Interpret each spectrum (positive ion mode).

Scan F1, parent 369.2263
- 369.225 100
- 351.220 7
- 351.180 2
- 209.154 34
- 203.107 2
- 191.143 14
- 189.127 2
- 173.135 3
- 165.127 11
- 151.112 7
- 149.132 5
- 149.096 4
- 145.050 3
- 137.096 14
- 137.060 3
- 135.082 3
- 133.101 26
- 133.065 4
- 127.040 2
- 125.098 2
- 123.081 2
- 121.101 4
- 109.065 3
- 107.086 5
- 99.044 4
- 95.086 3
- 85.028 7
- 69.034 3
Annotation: Tentative composition C20H33O6+. Another ion of the same compound would help confirm this. Observed at 2.5 min.
Annotated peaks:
m/z 69.034 C4H5O+
m/z 85.028 C4H5O2+
m/z 95.086 C7H11+
m/z 99.044 C5H7O2+
m/z 107.086 C8H11+
m/z 109.065 C7H9O+
m/z 121.101 C9H13+
m/z 123.081 C8H11O+
m/z 127.040 C6H7O3+
m/z 133.065 C9H9O+
m/z 133.101 C10H13+
m/z 137.060 C8H9O2+
m/z 137.096 C9H13O+
m/z 145.050 C6H9O4+
m/z 149.096 C10H13O+
m/z 149.132 C11H17+
m/z 151.112 C10H15O+
m/z 165.127 C11H17O+
m/z 189.127 C13H17O+
m/z 191.143 C13H19O+
m/z 209.154 C13H21O2+
m/z 369.225 precursor

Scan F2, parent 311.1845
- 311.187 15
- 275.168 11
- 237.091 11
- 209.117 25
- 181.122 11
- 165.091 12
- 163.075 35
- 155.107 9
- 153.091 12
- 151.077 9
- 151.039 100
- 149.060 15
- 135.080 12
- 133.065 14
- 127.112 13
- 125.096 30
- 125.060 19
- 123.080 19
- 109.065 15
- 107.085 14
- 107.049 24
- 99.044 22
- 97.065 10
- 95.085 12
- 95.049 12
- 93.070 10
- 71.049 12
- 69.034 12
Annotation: Tentative composition C17H27O5+. Observed at 2.6 min.
Annotated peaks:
m/z 69.034 C4H5O+
m/z 71.049 C4H7O+
m/z 93.070 C7H9+
m/z 95.049 C6H7O+
m/z 95.085 C7H11+
m/z 97.065 C6H9O+
m/z 99.044 C5H7O2+
m/z 107.049 C7H7O+
m/z 107.085 C8H11+
m/z 109.065 C7H9O+
m/z 123.080 C8H11O+
m/z 125.060 C7H9O2+
m/z 127.112 C8H15O+
m/z 133.065 C9H9O+
m/z 135.080 C9H11O+
m/z 149.060 C9H9O2+
m/z 151.039 C8H7O3+
m/z 153.091 C9H13O2+
m/z 155.107 C9H15O2+
m/z 163.075 C10H11O2+
m/z 165.091 C10H13O2+
m/z 181.122 C11H17O2+
m/z 209.117 C12H17O3+
m/z 311.187 precursor

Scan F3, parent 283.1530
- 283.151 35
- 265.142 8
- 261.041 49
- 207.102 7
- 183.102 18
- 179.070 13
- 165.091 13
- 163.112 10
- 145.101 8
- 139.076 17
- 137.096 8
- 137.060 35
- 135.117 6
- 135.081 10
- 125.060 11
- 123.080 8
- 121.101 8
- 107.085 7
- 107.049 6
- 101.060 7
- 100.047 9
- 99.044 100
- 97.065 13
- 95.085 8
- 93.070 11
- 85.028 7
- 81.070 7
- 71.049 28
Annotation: Tentative composition C15H23O5+. Another ion of the same compound would help confirm this. Observed at 2.6 min.
Annotated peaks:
m/z 71.049 C4H7O+
m/z 81.070 C6H9+
m/z 85.028 C4H5O2+
m/z 93.070 C7H9+
m/z 95.085 C7H11+
m/z 97.065 C6H9O+
m/z 99.044 C5H7O2+
m/z 101.060 C5H9O2+
m/z 107.049 C7H7O+
m/z 107.085 C8H11+
m/z 121.101 C9H13+
m/z 123.080 C8H11O+
m/z 125.060 C7H9O2+
m/z 135.081 C9H11O+
m/z 135.117 C10H15+
m/z 137.060 C8H9O2+
m/z 137.096 C9H13O+
m/z 139.076 C8H11O2+
m/z 145.101 C11H13+
m/z 163.112 C11H15O+
m/z 165.091 C10H13O2+
m/z 179.070 C10H11O3+
m/z 183.102 C10H15O3+
m/z 207.102 C12H15O3+ (C3H8O2 lost)
m/z 265.142 C15H21O4+ (H2O lost)
m/z 283.151 precursor

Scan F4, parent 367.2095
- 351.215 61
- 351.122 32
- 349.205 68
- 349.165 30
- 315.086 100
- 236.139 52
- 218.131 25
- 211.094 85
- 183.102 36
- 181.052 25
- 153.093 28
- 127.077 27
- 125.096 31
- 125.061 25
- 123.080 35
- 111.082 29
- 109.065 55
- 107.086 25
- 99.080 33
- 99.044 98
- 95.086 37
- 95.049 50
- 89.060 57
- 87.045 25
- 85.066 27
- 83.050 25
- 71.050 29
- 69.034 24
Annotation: By mass alone: 125.061 C7H9O2+, 111.082 C7H11O+, 107.086 C8H11+, 95.086 C7H11+, 89.060 C4H9O2+, 87.045 C4H7O2+, 83.050 C5H7O+, 71.050 C4H7O+, 69.034 C4H5O+. Observed at 2.6 min.

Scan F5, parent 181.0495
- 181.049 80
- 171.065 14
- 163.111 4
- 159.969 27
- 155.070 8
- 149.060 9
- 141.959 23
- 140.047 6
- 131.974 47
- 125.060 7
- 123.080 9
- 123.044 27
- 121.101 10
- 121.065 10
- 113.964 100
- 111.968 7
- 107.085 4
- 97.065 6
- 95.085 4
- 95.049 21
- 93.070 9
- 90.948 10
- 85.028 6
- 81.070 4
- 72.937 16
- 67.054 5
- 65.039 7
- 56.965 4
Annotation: The ion is C9H9O4+. Some main peaks are unassigned, so the spectrum may be mixed. Observed at 2.7 min.

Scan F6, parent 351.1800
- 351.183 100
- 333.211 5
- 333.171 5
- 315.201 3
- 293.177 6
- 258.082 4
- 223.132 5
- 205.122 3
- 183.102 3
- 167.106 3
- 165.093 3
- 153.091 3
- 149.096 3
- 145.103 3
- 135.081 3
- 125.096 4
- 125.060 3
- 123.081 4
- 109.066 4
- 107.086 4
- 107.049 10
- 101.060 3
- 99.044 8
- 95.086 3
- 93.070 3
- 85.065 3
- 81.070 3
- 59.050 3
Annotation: Precursor loses H2O to 333.171, C6H10O4 to 205.122. Candidate ion formulas, none certain: C19H27O6+ (85% of fragment height); C20H23N4O2+ (85% of fragment height). The first would be C19H26O6 as [M+H]+. Assuming C19H27O6+: assigned ions: 333.171 C19H25O5+, 293.177 C17H25O4+, 223.132 C13H19O3+, 205.122 C13H17O2+, 183.102 C10H15O3+, 167.106 C10H15O2+, 153.091 C9H13O2+, 149.096 C10H13O+, 135.081 C9H11O+, 125.060 C7H9O2+, 123.081 C8H11O+, 109.066 C7H9O+, 107.086 C8H11+, 107.049 C7H7O+, 101.060 C5H9O2+, 99.044 C5H7O2+, 95.086 C7H11+, 93.070 C7H9+, 85.065 C5H9O+, 81.070 C6H9+, 59.050 C3H7O+. Observed at 2.7 min.

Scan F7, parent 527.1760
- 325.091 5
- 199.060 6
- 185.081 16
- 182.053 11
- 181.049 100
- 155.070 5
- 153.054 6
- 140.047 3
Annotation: Tentatively COc1cc(C(=O)OCC2OC(Oc3cc(OC)c(OC)c(OC)c3)C(O)C(O)C2O)cc(OC)c1O or a related isomer (C24H30O13, [M+H]+). Class: Tannins. Observed at 2.8 min.
Ranked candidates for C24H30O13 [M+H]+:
COc1cc(C(=O)OCC2OC(Oc3cc(OC)c(OC)c(OC)c3)C(O)C(O)C2O)cc(OC)c1O 12%
COc1cc(OC)c(OC2OC(COC(=O)c3cc(OC)c(O)c(OC)c3)C(O)C(O)C2O)c(OC)c1 (in silico) 4%
something else 84%
Annotated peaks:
m/z 153.054 C8H9O3+
m/z 155.070 C8H11O3+
m/z 181.049 C9H9O4+
m/z 185.081 C9H13O4+
m/z 199.060 C9H11O5+
m/z 325.091 C15H17O8+

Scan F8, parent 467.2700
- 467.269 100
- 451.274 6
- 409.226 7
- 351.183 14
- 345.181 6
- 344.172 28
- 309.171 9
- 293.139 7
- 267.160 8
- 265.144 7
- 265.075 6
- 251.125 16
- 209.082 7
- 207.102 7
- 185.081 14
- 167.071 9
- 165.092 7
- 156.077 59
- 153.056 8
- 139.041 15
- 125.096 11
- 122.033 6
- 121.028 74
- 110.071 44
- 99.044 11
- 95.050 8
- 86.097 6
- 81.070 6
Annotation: By mass alone: 86.097 C5H12N+, 81.070 C6H9+. Observed at 2.9 min.

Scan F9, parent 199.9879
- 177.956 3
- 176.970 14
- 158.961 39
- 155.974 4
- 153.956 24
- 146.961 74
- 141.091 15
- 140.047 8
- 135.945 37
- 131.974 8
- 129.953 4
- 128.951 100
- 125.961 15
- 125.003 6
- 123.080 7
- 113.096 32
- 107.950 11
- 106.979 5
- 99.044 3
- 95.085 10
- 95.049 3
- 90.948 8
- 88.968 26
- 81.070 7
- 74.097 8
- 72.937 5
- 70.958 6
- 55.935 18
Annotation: Reads as inorganic or metal-containing ion. Observed at 2.9 min.

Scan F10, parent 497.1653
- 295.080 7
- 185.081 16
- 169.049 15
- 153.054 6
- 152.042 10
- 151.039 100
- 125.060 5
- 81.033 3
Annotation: Tentatively COc1cc(C(=O)OCC2OC(Oc3cc(OC)c(OC)c(OC)c3)C(O)C(O)C2O)ccc1O or a related isomer (C23H28O12, [M+H]+). Class: Tannins. Observed at 2.9 min.
Ranked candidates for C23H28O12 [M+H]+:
COc1cc(C(=O)OCC2OC(Oc3cc(OC)c(OC)c(OC)c3)C(O)C(O)C2O)ccc1O 42%
something else 58%
Annotated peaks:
m/z 125.060 C7H9O2+
m/z 151.039 C8H7O3+
m/z 153.054 C8H9O3+
m/z 169.049 C8H9O4+
m/z 185.081 C9H13O4+
m/z 295.080 C14H15O7+

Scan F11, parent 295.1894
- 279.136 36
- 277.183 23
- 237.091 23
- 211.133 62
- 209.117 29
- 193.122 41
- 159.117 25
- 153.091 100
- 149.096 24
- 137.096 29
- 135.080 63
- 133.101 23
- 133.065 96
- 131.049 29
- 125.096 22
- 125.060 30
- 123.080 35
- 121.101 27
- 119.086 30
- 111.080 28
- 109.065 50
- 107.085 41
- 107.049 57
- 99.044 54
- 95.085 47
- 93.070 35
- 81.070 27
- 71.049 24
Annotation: Ion C17H27O4+, likely [M+H]+ of C17H26O4; structure open. Observed at 2.9 min.
Annotated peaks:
m/z 71.049 C4H7O+
m/z 81.070 C6H9+
m/z 93.070 C7H9+
m/z 95.085 C7H11+
m/z 99.044 C5H7O2+
m/z 107.049 C7H7O+
m/z 107.085 C8H11+
m/z 109.065 C7H9O+
m/z 111.080 C7H11O+
m/z 119.086 C9H11+
m/z 121.101 C9H13+
m/z 123.080 C8H11O+
m/z 125.060 C7H9O2+
m/z 131.049 C9H7O+
m/z 133.065 C9H9O+
m/z 133.101 C10H13+
m/z 135.080 C9H11O+
m/z 137.096 C9H13O+
m/z 149.096 C10H13O+
m/z 153.091 C9H13O2+
m/z 159.117 C12H15+
m/z 193.122 C12H17O2+
m/z 209.117 C12H17O3+ (C5H10O lost)
m/z 211.133 C12H19O3+ (C5H8O lost)

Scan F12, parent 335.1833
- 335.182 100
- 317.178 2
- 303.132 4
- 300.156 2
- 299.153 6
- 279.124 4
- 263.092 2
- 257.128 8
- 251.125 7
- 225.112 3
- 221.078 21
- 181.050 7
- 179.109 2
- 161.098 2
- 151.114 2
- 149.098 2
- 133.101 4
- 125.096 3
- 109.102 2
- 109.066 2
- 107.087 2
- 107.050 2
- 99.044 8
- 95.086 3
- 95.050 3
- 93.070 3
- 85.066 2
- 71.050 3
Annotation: Ion C17H28NaO5+, likely [M+Na]+ of C17H28O5; structure open. Observed at 2.9 min.
Annotated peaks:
m/z 71.050 C4H7O+
m/z 85.066 C5H9O+
m/z 93.070 C7H9+
m/z 95.050 C6H7O+
m/z 95.086 C7H11+
m/z 99.044 C5H7O2+
m/z 107.050 C7H7O+
m/z 107.087 C8H11+
m/z 109.066 C7H9O+
m/z 109.102 C8H13+
m/z 133.101 C10H13+
m/z 181.050 C9H9O4+
m/z 221.078 C10H14NaO4+
m/z 251.125 C12H20NaO4+ (C5H8O lost)
m/z 335.182 precursor

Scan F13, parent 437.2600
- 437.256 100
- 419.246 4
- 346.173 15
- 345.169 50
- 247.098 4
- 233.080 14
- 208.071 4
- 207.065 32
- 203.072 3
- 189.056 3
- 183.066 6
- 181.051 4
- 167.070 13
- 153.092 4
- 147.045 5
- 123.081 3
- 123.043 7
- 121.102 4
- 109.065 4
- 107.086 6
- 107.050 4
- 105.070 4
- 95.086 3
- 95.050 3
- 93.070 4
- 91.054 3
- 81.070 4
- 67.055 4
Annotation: By mass alone: 121.102 C9H13+, 107.086 C8H11+, 105.070 C8H9+, 95.086 C7H11+, 93.070 C7H9+, 91.054 C7H7+, 81.070 C6H9+, 67.055 C5H7+. Observed at 3.0 min.

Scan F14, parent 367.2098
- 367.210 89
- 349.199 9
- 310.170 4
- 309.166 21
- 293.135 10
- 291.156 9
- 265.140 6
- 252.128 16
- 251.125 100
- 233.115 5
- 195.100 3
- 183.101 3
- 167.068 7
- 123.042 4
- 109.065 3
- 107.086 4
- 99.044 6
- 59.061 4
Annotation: Likely magnesium adduct ion: MgC16H36O5Cl+. Observed at 3.0 min.

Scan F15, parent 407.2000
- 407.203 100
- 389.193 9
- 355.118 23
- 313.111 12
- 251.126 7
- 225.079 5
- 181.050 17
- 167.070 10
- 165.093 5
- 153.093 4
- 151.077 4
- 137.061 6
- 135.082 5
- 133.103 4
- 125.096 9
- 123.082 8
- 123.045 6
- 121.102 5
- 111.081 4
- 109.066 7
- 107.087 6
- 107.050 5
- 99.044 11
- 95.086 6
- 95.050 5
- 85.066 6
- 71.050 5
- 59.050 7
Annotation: Ion C20H32NaO7+, likely [M+Na]+ of C20H32O7; structure open. This scan alone may not settle the call. Observed at 3.0 min.
Annotated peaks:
m/z 59.050 C3H7O+
m/z 71.050 C4H7O+
m/z 85.066 C5H9O+
m/z 95.050 C6H7O+
m/z 95.086 C7H11+
m/z 99.044 C5H7O2+
m/z 107.050 C7H7O+
m/z 107.087 C8H11+
m/z 109.066 C7H9O+
m/z 111.081 C7H11O+
m/z 121.102 C9H13+
m/z 123.045 C7H7O2+
m/z 135.082 C9H11O+
m/z 151.077 C9H11O2+
m/z 167.070 C9H11O3+
m/z 181.050 C9H9O4+
m/z 389.193 C20H30NaO6+ (H2O lost)
m/z 407.203 precursor

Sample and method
Organism or sample type: Homo sapiens
Acquired on: Q Exactive
Preparation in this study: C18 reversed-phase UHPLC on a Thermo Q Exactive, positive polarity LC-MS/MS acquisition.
Material: feces
Method: C18 RP-UHPLC, positive mode, Q Exactive
Study: ONR HumanStudy
MassIVE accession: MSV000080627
